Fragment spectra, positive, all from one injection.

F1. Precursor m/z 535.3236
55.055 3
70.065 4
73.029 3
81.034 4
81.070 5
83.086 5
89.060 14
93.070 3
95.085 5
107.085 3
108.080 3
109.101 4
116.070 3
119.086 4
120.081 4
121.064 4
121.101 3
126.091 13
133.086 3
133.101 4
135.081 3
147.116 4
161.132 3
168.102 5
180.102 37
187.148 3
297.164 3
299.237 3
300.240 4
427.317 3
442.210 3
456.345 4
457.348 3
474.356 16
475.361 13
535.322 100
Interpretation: Fragments with one fitting formula: 161.132 C12H17+, 147.116 C11H15+, 135.081 C9H11O+, 133.101 C10H13+, 121.101 C9H13+, 120.081 C8H10N+, 119.086 C9H11+, 116.070 C5H10NO2+, 109.101 C8H13+, 108.080 C7H10N+, 107.085 C8H11+, 95.085 C7H11+, 93.070 C7H9+, 89.060 C4H9O2+, 83.086 C6H11+, 81.070 C6H9+, 81.034 C5H5O+, 73.029 C3H5O2+, 70.065 C4H8N+, 55.055 C4H7+. Often a marker: 89.060 (polyethylene glycol unit); isomers are possible. Observed at 264 s.

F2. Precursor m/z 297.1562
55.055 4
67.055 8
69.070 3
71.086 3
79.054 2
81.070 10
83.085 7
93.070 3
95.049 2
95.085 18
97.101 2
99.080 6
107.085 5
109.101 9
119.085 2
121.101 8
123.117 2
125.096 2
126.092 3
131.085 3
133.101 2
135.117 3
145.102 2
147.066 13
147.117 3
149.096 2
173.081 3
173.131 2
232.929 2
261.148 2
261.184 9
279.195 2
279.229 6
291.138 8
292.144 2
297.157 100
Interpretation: Best ion formula, uncertain: C13H21N4O4+. The call may need more than this one scan. Observed at 265 s.
Peaks: 55.055: C4H7+; 67.055: C5H7+; 69.070: C5H9+; 71.086: C5H11+; 79.054: C6H7+; 81.070: C6H9+; 83.085: C6H11+; 93.070: C7H9+; 95.049: C6H7O+; 95.085: C7H11+; 97.101: C7H13+; 99.080: C6H11O+; 107.085: C8H11+; 109.101: C8H13+; 119.085: C9H11+; 121.101: C9H13+; 123.117: C9H15+; 125.096: C8H13O+; 126.092: C7H12NO+; 131.085: C10H11+; 133.101: C10H13+; 135.117: C10H15+; 145.102: C11H13+; 147.117: C11H15+; 149.096: C10H13O+; 173.081: C8H13O4+; 297.157: C13H21N4O4+ (precursor)

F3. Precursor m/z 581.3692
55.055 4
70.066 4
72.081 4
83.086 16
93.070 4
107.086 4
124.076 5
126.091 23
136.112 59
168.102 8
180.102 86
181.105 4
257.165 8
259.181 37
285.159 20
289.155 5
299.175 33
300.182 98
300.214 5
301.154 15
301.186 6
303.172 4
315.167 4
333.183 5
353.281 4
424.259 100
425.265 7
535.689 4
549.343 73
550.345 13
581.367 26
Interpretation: Mass differences fit CH4O to 549.343. Fragments with one fitting formula: 136.112 C9H14N+, 83.086 C6H11+. Observed at 265 s.

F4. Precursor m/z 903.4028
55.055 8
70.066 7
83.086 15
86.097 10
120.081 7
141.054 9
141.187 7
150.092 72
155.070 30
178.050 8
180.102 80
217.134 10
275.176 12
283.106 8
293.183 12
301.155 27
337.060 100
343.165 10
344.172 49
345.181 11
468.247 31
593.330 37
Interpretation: Fragments with one fitting formula: 150.092 C9H12NO+, 120.081 C8H10N+, 86.097 C5H12N+, 83.086 C6H11+, 70.066 C4H8N+, 55.055 C4H7+. Observed at 266 s.

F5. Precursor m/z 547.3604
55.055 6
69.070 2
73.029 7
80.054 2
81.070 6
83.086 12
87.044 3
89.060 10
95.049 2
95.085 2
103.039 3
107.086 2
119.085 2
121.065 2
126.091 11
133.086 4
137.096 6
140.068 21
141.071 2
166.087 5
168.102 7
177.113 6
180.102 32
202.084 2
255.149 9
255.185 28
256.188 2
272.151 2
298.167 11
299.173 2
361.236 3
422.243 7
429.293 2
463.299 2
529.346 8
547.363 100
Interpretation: Fragments with one fitting formula: 166.087 C9H12NO2+, 121.065 C8H9O+, 119.085 C9H11+, 107.086 C8H11+, 103.039 C4H7O3+, 95.085 C7H11+, 95.049 C6H7O+, 89.060 C4H9O2+, 87.044 C4H7O2+, 83.086 C6H11+, 81.070 C6H9+, 73.029 C3H5O2+, 69.070 C5H9+, 55.055 C4H7+. Often a marker: 89.060 (polyethylene glycol unit); isomers are possible. Observed at 267 s.

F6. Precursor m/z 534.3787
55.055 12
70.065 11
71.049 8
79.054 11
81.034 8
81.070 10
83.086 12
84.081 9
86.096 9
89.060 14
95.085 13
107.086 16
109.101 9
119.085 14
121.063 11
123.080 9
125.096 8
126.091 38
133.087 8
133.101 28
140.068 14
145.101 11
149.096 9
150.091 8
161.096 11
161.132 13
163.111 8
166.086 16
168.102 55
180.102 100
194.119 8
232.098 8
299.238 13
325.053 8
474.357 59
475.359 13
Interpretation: Best ion formula, uncertain: C31H52NO6+. Observed at 267 s.
Ranked candidates for C31H48O6 [M+NH4]+: Fusidic acid, CC(=O)OC1CC2(C)C(CC(O)C3C4(C)CCC(O)C(C)C4CCC32C)C1=C(CCC=C(C)C)C(=O)O (0.10); Pseudolarolide C, COC(=O)CCC12CC13CCC1(C)C4C(C)CC5(CC(C)C(=O)O5)OC4CC1(C)C3CCC2C(C)(C)O (0.03); something else (0.87)
Peaks: 55.055: C4H7+; 70.065: C4H8N+; 71.049: C4H7O+; 79.054: C6H7+; 81.034: C5H5O+; 81.070: C6H9+; 83.086: C6H11+; 84.081: C5H10N+; 86.096: C5H12N+; 95.085: C7H11+; 107.086: C8H11+; 109.101: C8H13+; 119.085: C9H11+; 123.080: C8H11O+; 125.096: C8H13O+; 126.091: C7H12NO+; 133.101: C10H13+; 145.101: C11H13+; 149.096: C10H13O+; 150.091: C9H12NO+; 161.096: C11H13O+; 161.132: C12H17+; 163.111: C11H15O+; 166.086: C9H12NO2+; 168.102: C9H14NO2+; 180.102: C10H14NO2+; 232.098: C13H14NO3+; 299.238: C21H31O+; 474.357: C29H48NO4+ (loss of C2H4O2)

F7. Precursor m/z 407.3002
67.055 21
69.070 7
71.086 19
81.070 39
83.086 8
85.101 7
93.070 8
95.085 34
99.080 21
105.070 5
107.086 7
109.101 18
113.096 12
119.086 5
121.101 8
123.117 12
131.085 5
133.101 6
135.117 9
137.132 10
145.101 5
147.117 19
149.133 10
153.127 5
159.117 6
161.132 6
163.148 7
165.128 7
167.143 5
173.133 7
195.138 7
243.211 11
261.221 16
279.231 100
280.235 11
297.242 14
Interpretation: C21H43O7+; most likely C21H42O7 as [M+H]+. No structure assigned. Class: Fatty Acyls. Observed at 267 s.
Peaks: 67.055: C5H7+; 69.070: C5H9+; 71.086: C5H11+; 81.070: C6H9+; 83.086: C6H11+; 85.101: C6H13+; 93.070: C7H9+; 95.085: C7H11+; 99.080: C6H11O+; 105.070: C8H9+; 107.086: C8H11+; 109.101: C8H13+; 113.096: C7H13O+; 119.086: C9H11+; 121.101: C9H13+; 123.117: C9H15+; 131.085: C10H11+; 133.101: C10H13+; 135.117: C10H15+; 137.132: C10H17+; 145.101: C11H13+; 147.117: C11H15+; 149.133: C11H17+; 153.127: C10H17O+; 159.117: C12H15+; 161.132: C12H17+; 163.148: C12H19+; 165.128: C11H17O+; 167.143: C11H19O+; 173.133: C13H17+; 195.138: C12H19O2+; 243.211: C18H27+; 261.221: C18H29O+; 279.231: C18H31O2+; 297.242: C18H33O3+

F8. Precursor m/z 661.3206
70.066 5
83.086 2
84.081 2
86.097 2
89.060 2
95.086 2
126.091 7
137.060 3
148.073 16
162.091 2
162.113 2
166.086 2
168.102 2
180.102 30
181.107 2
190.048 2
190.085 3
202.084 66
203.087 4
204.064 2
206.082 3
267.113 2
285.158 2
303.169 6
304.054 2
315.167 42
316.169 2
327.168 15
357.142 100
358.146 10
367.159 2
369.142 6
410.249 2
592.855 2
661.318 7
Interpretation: C34H46N4NaO8+; most likely C34H46N4O8 as [M+Na]+. No structure assigned. Class: Tetrapyrroles and derivatives. Observed at 268 s.
Peaks: 70.066: C4H8N+; 126.091: C7H12NO+; 148.073: C7H11NNaO+; 180.102: C10H14NO2+; 202.084: C10H13NNaO2+; 661.318: C34H46N4NaO8+ (precursor)

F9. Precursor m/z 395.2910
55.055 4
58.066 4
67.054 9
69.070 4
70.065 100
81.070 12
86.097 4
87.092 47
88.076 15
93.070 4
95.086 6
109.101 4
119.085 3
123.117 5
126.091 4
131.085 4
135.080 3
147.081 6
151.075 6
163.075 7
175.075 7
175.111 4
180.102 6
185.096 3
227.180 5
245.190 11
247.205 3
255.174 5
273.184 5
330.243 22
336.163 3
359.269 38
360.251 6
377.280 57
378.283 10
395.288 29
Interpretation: C22H39N2O4+; most likely C22H38N2O4 as [M+H]+. No structure assigned. Observed at 268 s.
Peaks: 67.054: C5H7+; 69.070: C5H9+; 70.065: C4H8N+; 81.070: C6H9+; 87.092: C4H11N2+; 88.076: C4H10NO+; 95.086: C7H11+; 123.117: C9H15+; 126.091: C7H12NO+; 147.081: C10H11O+; 151.075: C9H11O2+; 163.075: C10H11O2+; 175.075: C11H11O2+; 175.111: C12H15O+; 180.102: C10H14NO2+; 245.190: C17H25O+; 330.243: C21H32NO2+ (loss of CH7NO2); 359.269: C22H35N2O2+ (loss of 2 H2O); 377.280: C22H37N2O3+ (loss of H2O); 395.288: C22H39N2O4+ (precursor)

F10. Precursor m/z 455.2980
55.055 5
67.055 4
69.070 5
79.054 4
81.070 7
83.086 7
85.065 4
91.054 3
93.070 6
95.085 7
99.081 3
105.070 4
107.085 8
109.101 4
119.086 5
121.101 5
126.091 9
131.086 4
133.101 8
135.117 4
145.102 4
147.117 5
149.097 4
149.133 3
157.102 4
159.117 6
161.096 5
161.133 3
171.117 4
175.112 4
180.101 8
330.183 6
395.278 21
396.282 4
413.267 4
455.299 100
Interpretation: Best ion formula, uncertain: C23H44NaO7+. A better scan would help confirm this. Observed at 269 s.
Peaks: 55.055: C4H7+; 67.055: C5H7+; 69.070: C5H9+; 79.054: C6H7+; 81.070: C6H9+; 83.086: C6H11+; 85.065: C5H9O+; 91.054: C7H7+; 93.070: C7H9+; 95.085: C7H11+; 99.081: C6H11O+; 105.070: C8H9+; 107.085: C8H11+; 109.101: C8H13+; 119.086: C9H11+; 121.101: C9H13+; 131.086: C10H11+; 133.101: C10H13+; 135.117: C10H15+; 145.102: C11H13+; 147.117: C11H15+; 149.097: C10H13O+; 149.133: C11H17+; 157.102: C12H13+; 159.117: C12H15+; 161.096: C11H13O+; 161.133: C12H17+; 171.117: C13H15+; 175.112: C12H15O+; 395.278: C21H40NaO5+ (loss of C2H4O2); 455.299: C23H44NaO7+ (precursor)

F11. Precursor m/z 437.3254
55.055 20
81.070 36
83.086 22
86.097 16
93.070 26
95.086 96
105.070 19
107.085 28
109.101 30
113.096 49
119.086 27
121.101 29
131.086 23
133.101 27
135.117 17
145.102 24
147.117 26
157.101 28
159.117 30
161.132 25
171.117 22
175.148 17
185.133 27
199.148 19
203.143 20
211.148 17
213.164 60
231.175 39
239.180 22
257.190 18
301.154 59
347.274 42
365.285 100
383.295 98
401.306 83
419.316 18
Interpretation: Mass differences fit H2O to 419.316, 2 H2O to 401.306, 3 H2O to 383.295. Fragments with one fitting formula: 171.117 C13H15+, 161.132 C12H17+, 159.117 C12H15+, 157.101 C12H13+, 147.117 C11H15+, 145.102 C11H13+, 135.117 C10H15+, 133.101 C10H13+, 131.086 C10H11+, 121.101 C9H13+, 119.086 C9H11+, 109.101 C8H13+, 107.085 C8H11+, 105.070 C8H9+, 95.086 C7H11+, 93.070 C7H9+, 86.097 C5H12N+, 83.086 C6H11+, 81.070 C6H9+, 55.055 C4H7+. Often a marker: 86.097 (leucine or isoleucine immonium); isomers are possible. Observed at 272 s.

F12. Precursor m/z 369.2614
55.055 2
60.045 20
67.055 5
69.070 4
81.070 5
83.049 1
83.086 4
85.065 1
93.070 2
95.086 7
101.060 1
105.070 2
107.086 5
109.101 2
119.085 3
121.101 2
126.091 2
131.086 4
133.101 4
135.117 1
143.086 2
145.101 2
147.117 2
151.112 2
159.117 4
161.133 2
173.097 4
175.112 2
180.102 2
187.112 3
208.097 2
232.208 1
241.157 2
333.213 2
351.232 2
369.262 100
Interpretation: Fragments with one fitting formula: 161.133 C12H17+, 159.117 C12H15+, 151.112 C10H15O+, 147.117 C11H15+, 145.101 C11H13+, 143.086 C11H11+, 135.117 C10H15+, 133.101 C10H13+, 131.086 C10H11+, 121.101 C9H13+, 119.085 C9H11+, 109.101 C8H13+, 107.086 C8H11+, 105.070 C8H9+, 101.060 C5H9O2+, 95.086 C7H11+, 93.070 C7H9+, 85.065 C5H9O+, 83.086 C6H11+, 81.070 C6H9+, 69.070 C5H9+, 67.055 C5H7+, 60.045 C2H6NO+, 55.055 C4H7+. Observed at 272 s.

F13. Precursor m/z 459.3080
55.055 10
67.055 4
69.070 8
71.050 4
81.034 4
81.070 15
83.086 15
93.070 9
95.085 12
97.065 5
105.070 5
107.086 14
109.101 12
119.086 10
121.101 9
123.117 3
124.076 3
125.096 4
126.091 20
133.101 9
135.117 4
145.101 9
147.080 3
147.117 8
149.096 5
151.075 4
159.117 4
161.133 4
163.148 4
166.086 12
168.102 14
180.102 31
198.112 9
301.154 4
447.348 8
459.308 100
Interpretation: Fragments with one fitting formula: 163.148 C12H19+, 161.133 C12H17+, 159.117 C12H15+, 147.117 C11H15+, 145.101 C11H13+, 135.117 C10H15+, 133.101 C10H13+, 123.117 C9H15+, 121.101 C9H13+, 119.086 C9H11+, 109.101 C8H13+, 107.086 C8H11+, 105.070 C8H9+, 95.085 C7H11+, 93.070 C7H9+, 83.086 C6H11+, 81.070 C6H9+, 81.034 C5H5O+, 71.050 C4H7O+, 69.070 C5H9+, 67.055 C5H7+, 55.055 C4H7+. Observed at 273 s.

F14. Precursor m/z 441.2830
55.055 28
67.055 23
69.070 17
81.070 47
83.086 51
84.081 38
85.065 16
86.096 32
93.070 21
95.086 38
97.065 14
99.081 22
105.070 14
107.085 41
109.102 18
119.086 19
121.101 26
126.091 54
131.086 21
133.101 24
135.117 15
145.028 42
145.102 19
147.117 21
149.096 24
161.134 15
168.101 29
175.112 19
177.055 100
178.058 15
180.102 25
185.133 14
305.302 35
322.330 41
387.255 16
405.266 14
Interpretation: Fragments with one fitting formula: 147.117 C11H15+, 145.102 C11H13+, 135.117 C10H15+, 133.101 C10H13+, 131.086 C10H11+, 126.091 C7H12NO+, 121.101 C9H13+, 119.086 C9H11+, 109.102 C8H13+, 107.085 C8H11+, 105.070 C8H9+, 99.081 C6H11O+, 97.065 C6H9O+, 95.086 C7H11+, 93.070 C7H9+, 86.096 C5H12N+, 85.065 C5H9O+, 84.081 C5H10N+, 83.086 C6H11+, 81.070 C6H9+, 69.070 C5H9+, 67.055 C5H7+, 55.055 C4H7+. Often a marker: 86.096 (leucine or isoleucine immonium), 84.081 (lysine or pipecolate immonium); isomers are possible. Observed at 273 s.

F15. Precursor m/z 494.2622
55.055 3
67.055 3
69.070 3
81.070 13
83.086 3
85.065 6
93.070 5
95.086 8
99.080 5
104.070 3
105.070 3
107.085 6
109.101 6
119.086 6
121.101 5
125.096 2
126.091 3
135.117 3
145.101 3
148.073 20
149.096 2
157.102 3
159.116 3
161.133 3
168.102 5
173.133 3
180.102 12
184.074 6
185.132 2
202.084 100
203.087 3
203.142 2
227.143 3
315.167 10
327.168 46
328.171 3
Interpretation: Fragments with one fitting formula: 121.101 C9H13+, 119.086 C9H11+, 109.101 C8H13+, 107.085 C8H11+, 95.086 C7H11+, 85.065 C5H9O+, 81.070 C6H9+. Observed at 274 s.

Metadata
Species: Homo sapiens
Instrument: Q Exactive
Treatment: stored dry (no buffer)
Method: C18 RP UHPLC positive, Q Exactive
Material: stool
Title: Neurogerm Core buffer-stored samples.
Repository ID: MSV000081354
